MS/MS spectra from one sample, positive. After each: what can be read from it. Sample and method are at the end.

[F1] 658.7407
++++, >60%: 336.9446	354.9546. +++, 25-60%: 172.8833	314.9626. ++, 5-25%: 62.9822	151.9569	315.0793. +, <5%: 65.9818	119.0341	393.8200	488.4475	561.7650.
Reads as inorganic or metal-containing ion. (p = 0.80). Retention time: 0.3 min.

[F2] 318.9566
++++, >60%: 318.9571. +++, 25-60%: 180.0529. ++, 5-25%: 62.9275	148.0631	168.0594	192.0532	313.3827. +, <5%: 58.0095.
Ranked ion formulas (unconfirmed): C9H8BrN2O6+ (58% of fragment height). Retention time: 0.5 min.

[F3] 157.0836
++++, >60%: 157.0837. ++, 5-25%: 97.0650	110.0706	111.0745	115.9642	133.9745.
Best ion formula, uncertain: C6H14NaO3+. Retention time: 0.6 min.

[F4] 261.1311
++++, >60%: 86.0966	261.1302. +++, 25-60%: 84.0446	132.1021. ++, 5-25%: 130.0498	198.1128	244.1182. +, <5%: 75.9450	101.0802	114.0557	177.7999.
Low-mass fragments fit 132.1021 C6H14NO2+, 86.0966 C5H12N+, 84.0446 C4H6NO+. Retention time: 0.8 min.

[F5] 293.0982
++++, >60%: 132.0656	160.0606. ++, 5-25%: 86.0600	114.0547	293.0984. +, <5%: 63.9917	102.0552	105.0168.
[M+H]+ of C10H16N2O8; probably EDTA, O=C(O)CN(CCN(CC(=O)O)CC(=O)O)CC(=O)O or a near isomer. (p = 0.85). Retention time: 2.6 min.
Candidates for C10H16N2O8 [M+H]+, with the chance of each: EDTA, O=C(O)CN(CCN(CC(=O)O)CC(=O)O)CC(=O)O: 0.47; none of these: 0.53
Peaks: 86.0600 C4H8NO+; 114.0547 C5H8NO2+; 132.0656 C5H10NO3+; 160.0606 C6H10NO4+; 293.0984 precursor

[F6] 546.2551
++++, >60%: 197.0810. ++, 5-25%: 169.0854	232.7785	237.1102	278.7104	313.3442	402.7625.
Best ion formula, uncertain: C25H40NO12+. (p = 0.76). Retention time: 3.4 min.
Peaks: 169.0854 C9H13O3+; 197.0810 C10H13O4+

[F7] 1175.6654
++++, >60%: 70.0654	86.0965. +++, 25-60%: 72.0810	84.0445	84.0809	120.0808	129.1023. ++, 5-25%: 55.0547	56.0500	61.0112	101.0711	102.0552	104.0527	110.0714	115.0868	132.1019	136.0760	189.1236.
Low-mass fragments fit 136.0760 C8H10NO+, 132.1019 C6H14NO2+, 129.1023 C6H13N2O+, 120.0808 C8H10N+, 115.0868 C5H11N2O+, 110.0714 C5H8N3+, 102.0552 C4H8NO2+, 101.0711 C4H9N2O+, 86.0965 C5H12N+, 84.0809 C5H10N+, 84.0445 C4H6NO+, 72.0810 C4H10N+, 70.0654 C4H8N+, 56.0500 C3H6N+, 55.0547 C4H7+. Retention time: 3.6 min.

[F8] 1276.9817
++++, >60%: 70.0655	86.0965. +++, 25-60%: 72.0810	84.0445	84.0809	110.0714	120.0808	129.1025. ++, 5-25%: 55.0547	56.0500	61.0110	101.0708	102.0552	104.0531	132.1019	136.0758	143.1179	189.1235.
Low-mass fragments fit 143.1179 C7H15N2O+, 136.0758 C8H10NO+, 132.1019 C6H14NO2+, 129.1025 C6H13N2O+, 120.0808 C8H10N+, 110.0714 C5H8N3+, 102.0552 C4H8NO2+, 101.0708 C4H9N2O+, 86.0965 C5H12N+, 84.0809 C5H10N+, 84.0445 C4H6NO+, 72.0810 C4H10N+, 70.0655 C4H8N+, 56.0500 C3H6N+, 55.0547 C4H7+. Retention time: 3.7 min.

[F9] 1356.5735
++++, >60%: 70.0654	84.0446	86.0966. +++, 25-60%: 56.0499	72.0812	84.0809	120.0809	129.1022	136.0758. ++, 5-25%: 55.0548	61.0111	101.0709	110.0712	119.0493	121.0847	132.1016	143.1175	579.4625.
Low-mass fragments fit 143.1175 C7H15N2O+, 136.0758 C8H10NO+, 132.1016 C6H14NO2+, 129.1022 C6H13N2O+, 120.0809 C8H10N+, 110.0712 C5H8N3+, 101.0709 C4H9N2O+, 86.0966 C5H12N+, 84.0809 C5H10N+, 84.0446 C4H6NO+, 72.0812 C4H10N+, 70.0654 C4H8N+, 56.0499 C3H6N+, 55.0548 C4H7+. Retention time: 3.8 min.

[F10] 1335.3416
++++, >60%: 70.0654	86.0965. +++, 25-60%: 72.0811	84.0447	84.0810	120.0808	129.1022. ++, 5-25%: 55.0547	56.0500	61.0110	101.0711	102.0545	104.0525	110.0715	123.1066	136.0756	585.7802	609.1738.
Low-mass fragments fit 136.0756 C8H10NO+, 129.1022 C6H13N2O+, 120.0808 C8H10N+, 110.0715 C5H8N3+, 102.0545 C4H8NO2+, 101.0711 C4H9N2O+, 86.0965 C5H12N+, 84.0810 C5H10N+, 84.0447 C4H6NO+, 72.0811 C4H10N+, 70.0654 C4H8N+, 56.0500 C3H6N+, 55.0547 C4H7+. Retention time: 4.0 min.

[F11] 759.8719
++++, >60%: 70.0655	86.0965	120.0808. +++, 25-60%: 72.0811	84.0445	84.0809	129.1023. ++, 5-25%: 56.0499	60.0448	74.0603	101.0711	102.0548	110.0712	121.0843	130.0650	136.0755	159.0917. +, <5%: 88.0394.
Low-mass fragments fit 159.0917 C10H11N2+, 136.0755 C8H10NO+, 130.0650 C9H8N+, 129.1023 C6H13N2O+, 120.0808 C8H10N+, 110.0712 C5H8N3+, 102.0548 C4H8NO2+, 101.0711 C4H9N2O+, 86.0965 C5H12N+, 84.0809 C5H10N+, 84.0445 C4H6NO+, 74.0603 C3H8NO+, 72.0811 C4H10N+, 70.0655 C4H8N+, 60.0448 C2H6NO+, 56.0499 C3H6N+. Retention time: 4.3 min.

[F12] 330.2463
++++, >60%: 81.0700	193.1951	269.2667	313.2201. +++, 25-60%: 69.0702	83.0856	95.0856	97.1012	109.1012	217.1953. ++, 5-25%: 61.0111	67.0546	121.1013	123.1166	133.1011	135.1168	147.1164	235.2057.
Precursor loses NH3 to 313.2201. Low-mass fragments fit 123.1166 C9H15+, 121.1013 C9H13+, 109.1012 C8H13+, 97.1012 C7H13+, 95.0856 C7H11+, 83.0856 C6H11+, 81.0700 C6H9+, 69.0702 C5H9+, 67.0546 C5H7+. Retention time: 4.6 min.

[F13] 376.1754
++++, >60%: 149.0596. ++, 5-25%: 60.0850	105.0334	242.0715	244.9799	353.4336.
Tentatively Triethylene glycol dibenzoate, O=C(OCCOCCOCCOC(=O)c1ccccc1)c1ccccc1 (C20H22O6, [M+NH4]+). (p = 0.66). Retention time: 4.8 min.
Candidates for C20H22O6 [M+NH4]+, with the chance of each: Triethylene glycol dibenzoate, O=C(OCCOCCOCCOC(=O)c1ccccc1)c1ccccc1: 0.66; none of these: 0.34
Peaks: 105.0334 C7H5O+; 149.0596 C9H9O2+

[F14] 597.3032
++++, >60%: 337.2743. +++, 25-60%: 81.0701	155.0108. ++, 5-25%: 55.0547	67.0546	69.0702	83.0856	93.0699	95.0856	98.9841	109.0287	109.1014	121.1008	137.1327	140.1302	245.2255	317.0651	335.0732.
Tentatively the lipid LPI 18:2 (C27H49O12P, [M+H]+). (p = 0.62). Retention time: 4.9 min.
Peaks: 55.0547 C4H7+; 67.0546 C5H7+; 69.0702 C5H9+; 81.0701 C6H9+; 83.0856 C6H11+; 93.0699 C7H9+; 95.0856 C7H11+; 98.9841 H4O4P+; 109.0287 C6H5O2+; 109.1014 C8H13+; 121.1008 C9H13+; 137.1327 C10H17+; 155.0108 C3H8O5P+; 317.0651 C16H13O7+; 335.0732 C9H20O11P+; 337.2743 C21H37O3+

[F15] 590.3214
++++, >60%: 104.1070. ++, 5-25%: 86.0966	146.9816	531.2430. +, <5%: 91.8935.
Tentatively the lipid LPC 22:6 (C30H50NO7P, [M+Na]+). (p = 0.60). Retention time: 5.0 min.
Peaks: 86.0966 C5H12N+; 104.1070 C5H14NO+; 146.9816 C2H5NaO4P+

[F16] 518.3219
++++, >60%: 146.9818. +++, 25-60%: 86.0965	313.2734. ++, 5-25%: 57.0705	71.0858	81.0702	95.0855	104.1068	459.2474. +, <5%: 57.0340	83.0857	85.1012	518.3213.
Likely the lipid LPC 16:0 (C24H50NO7P, [M+Na]+). (p = 0.72). Retention time: 5.1 min.
Peaks: 57.0705 C4H9+; 71.0858 C5H11+; 81.0702 C6H9+; 83.0857 C6H11+; 85.1012 C6H13+; 86.0965 C5H12N+; 95.0855 C7H11+; 104.1068 C5H14NO+; 146.9818 C2H5NaO4P+; 313.2734 C19H37O3+; 459.2474 C21H41NaO7P+; 518.3213 precursor

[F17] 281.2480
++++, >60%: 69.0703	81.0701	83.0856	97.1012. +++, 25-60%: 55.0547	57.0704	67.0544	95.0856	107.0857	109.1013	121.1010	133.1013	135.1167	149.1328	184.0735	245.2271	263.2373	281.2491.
Precursor loses H2O to 263.2373, 2 H2O to 245.2271. Low-mass fragments fit 149.1328 C11H17+, 135.1167 C10H15+, 121.1010 C9H13+, 109.1013 C8H13+, 107.0857 C8H11+, 97.1012 C7H13+, 95.0856 C7H11+, 83.0856 C6H11+, 81.0701 C6H9+, 69.0703 C5H9+, 67.0544 C5H7+, 57.0704 C4H9+, 55.0547 C4H7+. Retention time: 5.3 min.

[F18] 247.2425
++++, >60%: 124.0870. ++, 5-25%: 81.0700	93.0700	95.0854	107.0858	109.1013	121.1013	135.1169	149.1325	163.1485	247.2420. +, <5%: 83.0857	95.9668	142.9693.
Ion formula C18H31+; adduct and structure open. Some main peaks are unassigned, so the spectrum may be mixed. Retention time: 5.5 min.

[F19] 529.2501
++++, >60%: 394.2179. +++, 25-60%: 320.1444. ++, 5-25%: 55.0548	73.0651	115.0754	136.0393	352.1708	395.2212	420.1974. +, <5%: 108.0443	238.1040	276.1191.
C32H34FN2O4+; most likely C32H33FN2O4 as [M+H]+. No structure assigned. (p = 0.87). Retention time: 5.6 min.
Candidates for C32H33FN2O4 [M+H]+, with the chance of each: COC(=O)CCCCn1c(-c2ccc(F)cc2)c(-c2ccccc2)c(C(=O)Nc2ccc(O)cc2)c1C(C)C (in silico): 0.11; COC(=O)CCCCn1c(-c2ccc(F)cc2)c(-c2ccccc2)c(C(=O)Nc2ccccc2O)c1C(C)C (in silico): 0.04; none of these: 0.85
Peaks: 55.0548 C4H7+; 73.0651 C4H9O+; 108.0443 C6H6NO+; 115.0754 C6H11O2+; 136.0393 C7H6NO2+; 276.1191 C19H15FN+; 420.1974 C26H27FNO3+

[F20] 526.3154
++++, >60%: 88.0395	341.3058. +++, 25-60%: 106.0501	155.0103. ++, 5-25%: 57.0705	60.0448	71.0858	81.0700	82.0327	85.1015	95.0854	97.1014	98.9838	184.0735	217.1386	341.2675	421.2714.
Tentatively the lipid LPS 18:0 (C24H48NO9P, [M+H]+). (p = 0.68). Retention time: 5.6 min.
Peaks: 57.0705 C4H9+; 60.0448 C2H6NO+; 71.0858 C5H11+; 81.0700 C6H9+; 85.1015 C6H13+; 88.0395 C3H6NO2+; 95.0854 C7H11+; 97.1014 C7H13+; 98.9838 H4O4P+; 106.0501 C3H8NO3+; 155.0103 C3H8O5P+; 184.0735 C5H15NO4P+; 341.3058 C21H41O3+; 421.2714 C21H42O6P+

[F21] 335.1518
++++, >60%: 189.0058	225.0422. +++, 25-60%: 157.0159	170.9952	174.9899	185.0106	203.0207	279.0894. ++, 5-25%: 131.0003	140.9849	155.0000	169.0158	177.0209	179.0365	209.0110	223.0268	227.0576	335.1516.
Reads as nickel adduct ion (NiC16H27N3O+). (p = 0.84). Retention time: 6.0 min.

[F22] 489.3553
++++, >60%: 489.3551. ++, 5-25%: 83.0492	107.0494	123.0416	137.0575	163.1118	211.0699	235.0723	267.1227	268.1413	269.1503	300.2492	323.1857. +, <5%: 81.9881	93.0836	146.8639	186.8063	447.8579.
Low-mass fragments fit 163.1118 C11H15O+, 107.0494 C7H7O+, 83.0492 C5H7O+. Ranked ion formulas (unconfirmed): C28H50NaO5+ (56% of fragment height). Retention time: 6.3 min.

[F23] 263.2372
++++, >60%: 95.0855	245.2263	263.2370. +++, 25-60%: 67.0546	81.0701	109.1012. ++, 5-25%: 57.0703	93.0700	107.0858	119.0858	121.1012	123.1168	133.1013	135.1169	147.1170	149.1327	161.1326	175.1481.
Ion formula C18H31O+; adduct and structure open. (p = 1.00). Retention time: 6.4 min.
Peaks: 57.0703 C4H9+; 67.0546 C5H7+; 81.0701 C6H9+; 93.0700 C7H9+; 95.0855 C7H11+; 107.0858 C8H11+; 109.1012 C8H13+; 119.0858 C9H11+; 121.1012 C9H13+; 123.1168 C9H15+; 133.1013 C10H13+; 135.1169 C10H15+; 147.1170 C11H15+; 149.1327 C11H17+; 161.1326 C12H17+; 175.1481 C13H19+; 245.2263 C18H29+; 263.2370 precursor

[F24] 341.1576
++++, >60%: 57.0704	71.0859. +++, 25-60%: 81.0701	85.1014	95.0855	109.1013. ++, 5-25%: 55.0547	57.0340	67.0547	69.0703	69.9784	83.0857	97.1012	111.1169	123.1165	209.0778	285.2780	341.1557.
Best ion formula, uncertain: C15H26NaO7+. This spectrum alone may not be enough to confirm it. (p = 0.67). Retention time: 6.8 min.
Peaks: 55.0547 C4H7+; 57.0340 C3H5O+; 57.0704 C4H9+; 67.0547 C5H7+; 69.0703 C5H9+; 71.0859 C5H11+; 81.0701 C6H9+; 83.0857 C6H11+; 85.1014 C6H13+; 95.0855 C7H11+; 97.1012 C7H13+; 109.1013 C8H13+; 111.1169 C8H15+; 123.1165 C9H15+; 209.0778 C9H14NaO4+; 341.1557 precursor

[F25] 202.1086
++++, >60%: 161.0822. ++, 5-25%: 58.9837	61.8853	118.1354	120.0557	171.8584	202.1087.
Best ion formula, uncertain: C10H12N5+. (p = 0.85). Retention time: 8.2 min.
Peaks: 120.0557 C6H6N3+; 161.0822 C8H9N4+; 202.1087 precursor

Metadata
Source: Homo sapiens
Mass spectrometer: Q Exactive
Sample metadata: material: plasma; clinical group: osteoarthritis
Data set: 05122022 Osteoarthritis plasma
Accession: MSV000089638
